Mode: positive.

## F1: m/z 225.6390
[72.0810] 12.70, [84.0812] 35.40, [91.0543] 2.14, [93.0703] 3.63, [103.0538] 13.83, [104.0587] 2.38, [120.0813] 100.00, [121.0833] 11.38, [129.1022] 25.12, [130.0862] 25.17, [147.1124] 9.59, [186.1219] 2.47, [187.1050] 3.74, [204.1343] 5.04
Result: No formula scored well. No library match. tR 2.4 min.

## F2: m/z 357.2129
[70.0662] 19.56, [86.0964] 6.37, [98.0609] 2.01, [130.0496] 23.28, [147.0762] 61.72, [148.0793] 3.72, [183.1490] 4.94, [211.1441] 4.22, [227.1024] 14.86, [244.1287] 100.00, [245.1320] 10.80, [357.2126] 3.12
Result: Tentatively Ile-Pro-Gln, CCC(C)C(N)C(=O)N1CCCC1C(=O)NC(CCC(N)=O)C(=O)O or a related isomer (C16H28N4O5, [M+H]+). Confidence 0.53. tR 2.3 min.
Candidates for C16H28N4O5 [M+H]+, with the chance of each: Ile-Pro-Gln, CCC(C)C(N)C(=O)N1CCCC1C(=O)NC(CCC(N)=O)C(=O)O (0.31) | Leu-Pro-Gln, CC(C)CC(N)C(=O)N1CCCC1C(=O)NC(CCC(N)=O)C(=O)O (0.20) | other (0.49)
Annotated peaks: 86.0964 C5H12N+ | 130.0496 C5H8NO3+ | 147.0762 C5H11N2O3+ | 183.1490 C10H19N2O+ | 211.1441 C11H19N2O2+ | 227.1024 C10H15N2O4+ | 244.1287 C10H18N3O4+ | 357.2126 C16H29N4O5+ (precursor)

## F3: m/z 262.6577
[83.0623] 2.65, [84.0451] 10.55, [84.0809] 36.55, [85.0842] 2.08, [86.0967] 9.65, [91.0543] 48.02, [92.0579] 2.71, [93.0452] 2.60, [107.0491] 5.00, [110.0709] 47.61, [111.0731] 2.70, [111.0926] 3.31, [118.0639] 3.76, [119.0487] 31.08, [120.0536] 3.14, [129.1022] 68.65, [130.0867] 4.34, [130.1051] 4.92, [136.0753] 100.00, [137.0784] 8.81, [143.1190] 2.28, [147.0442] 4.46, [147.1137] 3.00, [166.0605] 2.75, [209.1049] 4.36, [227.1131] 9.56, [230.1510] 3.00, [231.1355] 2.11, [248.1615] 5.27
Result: No formula scored well. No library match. tR 2.4 min.

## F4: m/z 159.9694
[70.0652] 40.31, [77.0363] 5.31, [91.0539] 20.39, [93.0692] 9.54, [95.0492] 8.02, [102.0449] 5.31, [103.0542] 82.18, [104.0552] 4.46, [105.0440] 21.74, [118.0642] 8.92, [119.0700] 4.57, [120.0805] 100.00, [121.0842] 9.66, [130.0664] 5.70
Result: No formula scored well. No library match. tR 0.6 min.

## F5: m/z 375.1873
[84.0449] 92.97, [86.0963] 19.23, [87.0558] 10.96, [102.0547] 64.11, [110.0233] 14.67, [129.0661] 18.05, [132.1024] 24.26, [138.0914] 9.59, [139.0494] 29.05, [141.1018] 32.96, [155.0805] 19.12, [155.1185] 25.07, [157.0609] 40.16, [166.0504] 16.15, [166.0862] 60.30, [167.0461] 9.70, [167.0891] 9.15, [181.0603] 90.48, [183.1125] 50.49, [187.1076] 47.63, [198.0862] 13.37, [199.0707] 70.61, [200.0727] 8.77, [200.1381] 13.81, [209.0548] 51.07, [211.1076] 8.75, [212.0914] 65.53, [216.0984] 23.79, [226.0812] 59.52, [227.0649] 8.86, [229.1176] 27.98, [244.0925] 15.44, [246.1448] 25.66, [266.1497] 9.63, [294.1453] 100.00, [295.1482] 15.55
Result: Tentatively Glu-Asn-Leu, CC(C)CC(NC(=O)C(CC(N)=O)NC(=O)C(N)CCC(=O)O)C(=O)O or a related isomer (C15H26N4O7, [M+H]+). Confidence 0.51. tR 2.3 min.
Candidates for C15H26N4O7 [M+H]+, with the chance of each: Glu-Asn-Leu, CC(C)CC(NC(=O)C(CC(N)=O)NC(=O)C(N)CCC(=O)O)C(=O)O (0.11) | Glu-Asn-Ile, CCC(C)C(NC(=O)C(CC(N)=O)NC(=O)C(N)CCC(=O)O)C(=O)O (0.07) | other (0.82)
Annotated peaks: 84.0449 C4H6NO+ | 86.0963 C5H12N+ | 87.0558 C3H7N2O+ | 102.0547 C4H8NO2+ | 110.0233 C5H4NO2+ | 129.0661 C5H9N2O2+ | 132.1024 C6H14NO2+ | 138.0914 C8H12NO+ | 139.0494 C6H7N2O2+ | 141.1018 C7H13N2O+ | 155.0805 C7H11N2O2+ | 155.1185 C8H15N2O+ | 157.0609 C6H9N2O3+ | 166.0504 C8H8NO3+ | 166.0862 C9H12NO2+ | 181.0603 C8H9N2O3+ | 183.1125 C9H15N2O2+ | 187.1076 C8H15N2O3+ | 198.0862 C8H12N3O3+ | 199.0707 C8H11N2O4+ | 200.1381 C9H18N3O2+ | 211.1076 C10H15N2O3+ | 212.0914 C10H14NO4+ | 216.0984 C8H14N3O4+ | 226.0812 C9H12N3O4+ | 227.0649 C9H11N2O5+ | 229.1176 C10H17N2O4+ | 244.0925 C9H14N3O5+ | 246.1448 C10H20N3O4+ | 266.1497 C13H20N3O3+ | 294.1453 C14H20N3O4+ loss of CH7NO3

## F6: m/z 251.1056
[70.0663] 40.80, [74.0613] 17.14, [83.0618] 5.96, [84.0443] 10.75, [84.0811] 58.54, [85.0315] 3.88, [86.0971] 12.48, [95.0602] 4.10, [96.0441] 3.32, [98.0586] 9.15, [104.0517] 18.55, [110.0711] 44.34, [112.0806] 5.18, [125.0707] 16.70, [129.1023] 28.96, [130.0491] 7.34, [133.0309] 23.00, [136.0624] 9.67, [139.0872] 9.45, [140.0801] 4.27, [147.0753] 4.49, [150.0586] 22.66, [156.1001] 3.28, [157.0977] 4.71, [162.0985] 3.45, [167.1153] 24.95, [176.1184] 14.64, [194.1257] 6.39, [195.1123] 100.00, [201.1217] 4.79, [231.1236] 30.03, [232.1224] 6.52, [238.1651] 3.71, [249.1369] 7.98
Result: Fragments with one fitting formula: 130.0491 C5H8NO3+, 129.1023 C6H13N2O+, 110.0711 C5H8N3+, 86.0971 C5H12N+, 84.0811 C5H10N+, 84.0443 C4H6NO+. Possible markers: 110.0711 (histidine immonium), 84.0811 (lysine or pipecolate immonium). No formula scored well. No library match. tR 0.5 min.

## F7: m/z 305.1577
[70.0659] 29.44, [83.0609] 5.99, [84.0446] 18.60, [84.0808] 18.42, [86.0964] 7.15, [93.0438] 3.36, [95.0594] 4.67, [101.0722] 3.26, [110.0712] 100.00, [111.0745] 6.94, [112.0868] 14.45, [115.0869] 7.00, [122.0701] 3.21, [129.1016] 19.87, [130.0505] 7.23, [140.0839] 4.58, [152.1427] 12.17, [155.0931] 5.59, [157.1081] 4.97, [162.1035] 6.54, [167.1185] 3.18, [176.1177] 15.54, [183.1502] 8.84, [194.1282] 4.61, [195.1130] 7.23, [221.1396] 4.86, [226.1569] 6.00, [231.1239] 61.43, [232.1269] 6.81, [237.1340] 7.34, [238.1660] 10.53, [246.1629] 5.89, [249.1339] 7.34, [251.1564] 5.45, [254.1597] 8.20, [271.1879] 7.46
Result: Fragments with one fitting formula: 152.1427 C10H18N+, 130.0505 C5H8NO3+, 115.0869 C5H11N2O+, 112.0868 C5H10N3+, 86.0964 C5H12N+, 84.0808 C5H10N+, 84.0446 C4H6NO+, 83.0609 C4H7N2+. Possible markers: 84.0808 (lysine or pipecolate immonium), 84.0446 (glutamate or glutamine fragment). No formula scored well. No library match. tR 2.4 min.

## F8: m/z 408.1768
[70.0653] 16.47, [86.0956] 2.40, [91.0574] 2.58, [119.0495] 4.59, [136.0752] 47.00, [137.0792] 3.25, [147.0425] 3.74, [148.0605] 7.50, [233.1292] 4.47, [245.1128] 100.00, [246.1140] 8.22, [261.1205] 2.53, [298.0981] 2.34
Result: Likely Tyr-Pro-Glu, NC(Cc1ccc(O)cc1)C(=O)N1CCCC1C(=O)NC(CCC(=O)O)C(=O)O or a close isomer (C19H25N3O7, [M+H]+). Class: Polypeptides. Confidence 0.75. tR 2.4 min.
Candidates for C19H25N3O7 [M+H]+, with the chance of each: Tyr-Pro-Glu, NC(Cc1ccc(O)cc1)C(=O)N1CCCC1C(=O)NC(CCC(=O)O)C(=O)O (0.75) | other (0.25)
Annotated peaks: 70.0653 C4H8N+ | 119.0495 C8H7O+ | 136.0752 C8H10NO+ | 148.0605 C5H10NO4+ | 233.1292 C13H17N2O2+ | 245.1128 C10H17N2O5+

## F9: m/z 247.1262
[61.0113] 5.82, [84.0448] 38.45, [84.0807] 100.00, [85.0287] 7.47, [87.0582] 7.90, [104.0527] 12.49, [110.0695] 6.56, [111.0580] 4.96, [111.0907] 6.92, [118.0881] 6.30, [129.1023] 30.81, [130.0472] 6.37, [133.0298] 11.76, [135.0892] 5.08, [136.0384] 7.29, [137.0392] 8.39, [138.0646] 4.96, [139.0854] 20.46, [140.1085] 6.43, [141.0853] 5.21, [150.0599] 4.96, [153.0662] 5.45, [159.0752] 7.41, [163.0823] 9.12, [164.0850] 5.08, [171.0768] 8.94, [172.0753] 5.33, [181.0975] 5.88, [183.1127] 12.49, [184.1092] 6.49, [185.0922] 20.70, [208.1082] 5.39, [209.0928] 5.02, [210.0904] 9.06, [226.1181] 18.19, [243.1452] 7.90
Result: Fragments with one fitting formula: 111.0907 C6H11N2+, 84.0807 C5H10N+. Possible markers: 84.0807 (lysine or pipecolate immonium). No formula scored well. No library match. tR 0.5 min.

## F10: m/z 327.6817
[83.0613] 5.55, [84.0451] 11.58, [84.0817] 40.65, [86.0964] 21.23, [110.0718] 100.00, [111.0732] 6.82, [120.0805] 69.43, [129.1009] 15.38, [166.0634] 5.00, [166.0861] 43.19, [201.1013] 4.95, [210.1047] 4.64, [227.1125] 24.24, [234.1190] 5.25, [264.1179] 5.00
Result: Fragments with one fitting formula: 86.0964 C5H12N+, 84.0451 C4H6NO+. Possible markers: 86.0964 (leucine or isoleucine immonium). No formula scored well. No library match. tR 0.7 min.

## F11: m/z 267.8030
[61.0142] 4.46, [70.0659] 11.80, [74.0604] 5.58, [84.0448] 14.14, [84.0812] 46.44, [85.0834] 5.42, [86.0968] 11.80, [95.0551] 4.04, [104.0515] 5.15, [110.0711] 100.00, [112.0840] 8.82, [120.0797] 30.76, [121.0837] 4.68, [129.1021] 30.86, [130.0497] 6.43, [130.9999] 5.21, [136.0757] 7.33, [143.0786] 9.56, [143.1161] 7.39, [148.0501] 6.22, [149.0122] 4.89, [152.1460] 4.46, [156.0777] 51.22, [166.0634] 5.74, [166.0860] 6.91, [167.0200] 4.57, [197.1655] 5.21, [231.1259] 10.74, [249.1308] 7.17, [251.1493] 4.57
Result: No formula scored well. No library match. tR 2.3 min.

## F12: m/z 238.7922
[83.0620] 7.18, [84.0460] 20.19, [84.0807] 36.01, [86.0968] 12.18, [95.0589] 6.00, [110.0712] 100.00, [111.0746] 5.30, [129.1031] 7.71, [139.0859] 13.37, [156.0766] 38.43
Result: No formula scored well. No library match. tR 2.2 min.

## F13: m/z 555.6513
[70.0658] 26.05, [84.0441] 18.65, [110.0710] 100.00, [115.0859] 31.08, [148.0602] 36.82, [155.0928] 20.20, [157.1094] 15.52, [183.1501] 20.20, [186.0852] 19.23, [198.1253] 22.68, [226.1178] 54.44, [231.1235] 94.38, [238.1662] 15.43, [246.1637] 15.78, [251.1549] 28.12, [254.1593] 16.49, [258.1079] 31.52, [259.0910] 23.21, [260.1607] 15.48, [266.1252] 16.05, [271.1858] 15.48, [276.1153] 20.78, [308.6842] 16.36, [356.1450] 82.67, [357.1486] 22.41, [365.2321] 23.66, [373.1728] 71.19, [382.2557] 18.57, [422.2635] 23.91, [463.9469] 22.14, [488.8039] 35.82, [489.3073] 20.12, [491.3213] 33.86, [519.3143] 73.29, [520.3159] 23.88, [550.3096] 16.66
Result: Fragments with one fitting formula: 115.0859 C5H11N2O+, 110.0710 C5H8N3+, 84.0441 C4H6NO+, 70.0658 C4H8N+. Possible markers: 110.0710 (histidine immonium), 84.0441 (glutamate or glutamine fragment), 70.0658 (proline immonium). No formula scored well. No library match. tR 2.4 min.

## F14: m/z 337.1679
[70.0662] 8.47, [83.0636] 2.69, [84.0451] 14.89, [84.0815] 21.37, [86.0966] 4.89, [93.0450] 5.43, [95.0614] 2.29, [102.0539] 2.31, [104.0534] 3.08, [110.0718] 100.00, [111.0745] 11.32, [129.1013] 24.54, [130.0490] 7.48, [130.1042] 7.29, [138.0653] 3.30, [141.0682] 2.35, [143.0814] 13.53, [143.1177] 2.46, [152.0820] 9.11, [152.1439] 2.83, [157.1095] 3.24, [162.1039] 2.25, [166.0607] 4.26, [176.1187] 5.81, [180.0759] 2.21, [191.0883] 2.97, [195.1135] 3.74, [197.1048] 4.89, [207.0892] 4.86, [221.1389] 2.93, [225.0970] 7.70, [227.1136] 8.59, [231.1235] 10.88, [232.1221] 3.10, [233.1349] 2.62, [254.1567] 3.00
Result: Fragments with one fitting formula: 143.0814 C6H11N2O2+, 130.0490 C5H8NO3+, 93.0450 C5H5N2+, 84.0815 C5H10N+, 84.0451 C4H6NO+. Possible markers: 84.0815 (lysine or pipecolate immonium). No formula scored well. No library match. tR 2.4 min.

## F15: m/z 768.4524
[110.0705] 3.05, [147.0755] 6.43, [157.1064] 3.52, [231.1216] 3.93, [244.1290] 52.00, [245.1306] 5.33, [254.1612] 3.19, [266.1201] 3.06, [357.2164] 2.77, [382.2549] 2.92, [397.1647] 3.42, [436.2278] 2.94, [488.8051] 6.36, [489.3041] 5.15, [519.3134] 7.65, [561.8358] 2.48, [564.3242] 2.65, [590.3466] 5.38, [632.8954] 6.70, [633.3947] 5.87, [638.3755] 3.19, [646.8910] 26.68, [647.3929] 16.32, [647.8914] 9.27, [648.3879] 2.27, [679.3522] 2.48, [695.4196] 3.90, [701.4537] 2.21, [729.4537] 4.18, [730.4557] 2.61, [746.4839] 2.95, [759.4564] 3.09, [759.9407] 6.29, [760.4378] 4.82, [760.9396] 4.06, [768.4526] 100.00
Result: Fragments with one fitting formula: 147.0755 C5H11N2O3+, 110.0705 C5H8N3+. No formula scored well. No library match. tR 2.3 min.

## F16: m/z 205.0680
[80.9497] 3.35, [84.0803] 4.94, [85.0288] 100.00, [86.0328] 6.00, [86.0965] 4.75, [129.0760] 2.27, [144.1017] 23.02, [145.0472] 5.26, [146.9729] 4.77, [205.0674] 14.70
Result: Likely Mannitol, OCC(O)C(O)C(O)C(O)CO or a close isomer (C6H14O6, [M+Na]+). Confidence 0.86. tR 0.3 min.
Candidates for C6H14O6 [M+Na]+, with the chance of each: Mannitol, OCC(O)C(O)C(O)C(O)CO (0.86) | other (0.14)
Annotated peaks: 85.0288 C4H5O2+ | 145.0472 C4H10NaO4+ loss of C2H4O2 | 205.0674 C6H14NaO6+ (precursor)

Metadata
Source given for the study: food metagenome
Mass spectrometer: maXis
Preparation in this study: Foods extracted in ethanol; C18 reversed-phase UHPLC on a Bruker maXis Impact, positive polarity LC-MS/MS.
Extract: ethanol
Method: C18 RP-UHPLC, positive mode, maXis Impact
Material: food
Dose: 10x dilution
Title: FOOD Project - Plate 1
